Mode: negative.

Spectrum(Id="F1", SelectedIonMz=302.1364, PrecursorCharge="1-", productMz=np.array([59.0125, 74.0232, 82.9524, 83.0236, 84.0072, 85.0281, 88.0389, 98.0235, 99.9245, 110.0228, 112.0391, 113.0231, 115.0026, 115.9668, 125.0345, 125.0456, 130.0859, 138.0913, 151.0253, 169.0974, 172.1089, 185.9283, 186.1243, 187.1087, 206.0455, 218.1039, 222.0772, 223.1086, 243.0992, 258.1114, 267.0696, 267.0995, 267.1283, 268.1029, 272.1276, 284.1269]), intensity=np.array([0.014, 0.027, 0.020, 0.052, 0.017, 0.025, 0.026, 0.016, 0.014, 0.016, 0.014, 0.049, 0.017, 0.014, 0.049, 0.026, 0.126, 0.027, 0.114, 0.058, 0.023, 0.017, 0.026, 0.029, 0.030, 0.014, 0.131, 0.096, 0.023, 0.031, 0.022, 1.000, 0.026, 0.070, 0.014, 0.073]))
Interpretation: C12H20N3O6-; most likely C12H21N3O6 as [M-H]-. No structure assigned. Elutes at 2.1 min. Collision energy 30.

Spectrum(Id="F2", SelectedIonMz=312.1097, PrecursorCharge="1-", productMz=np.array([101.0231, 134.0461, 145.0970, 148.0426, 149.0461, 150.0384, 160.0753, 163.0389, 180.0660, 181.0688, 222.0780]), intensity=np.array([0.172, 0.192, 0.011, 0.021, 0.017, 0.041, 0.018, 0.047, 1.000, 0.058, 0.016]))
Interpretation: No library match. Ranked ion formulas (unconfirmed): C11H22NO7S- 0.42. Losses from the precursor: C5H8O4 to 180.0660. Elutes at 2.1 min. Collision energy 30.

Spectrum(Id="F3", SelectedIonMz=168.0657, PrecursorCharge="1-", productMz=np.array([73.9393, 85.8828, 96.0440, 99.9242, 108.0439, 124.0396, 124.0751, 125.0959, 152.0104, 168.0655]), intensity=np.array([0.178, 0.152, 0.344, 0.358, 0.236, 0.214, 0.861, 0.198, 0.321, 1.000]), ann=["", "", "C5H6NO- (loss of C3H4O2)", "", "C6H6NO- (loss of C2H4O2)", "C6H6NO2- (loss of C2H4O)", "C7H10NO- (loss of CO2)", "", "", "C8H10NO3- precursor"])
Interpretation: Ion formula probably C8H10NO3-. Elutes at 2.1 min. Collision energy 30.

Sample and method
Organism: Mus musculus
Instrument: Thermo Q Exactive Orbitrap
This injection: material: kidney; treatment: sham surgery; strain: C57BL/6; time: day 21 after surgery; method: negative mode
Study: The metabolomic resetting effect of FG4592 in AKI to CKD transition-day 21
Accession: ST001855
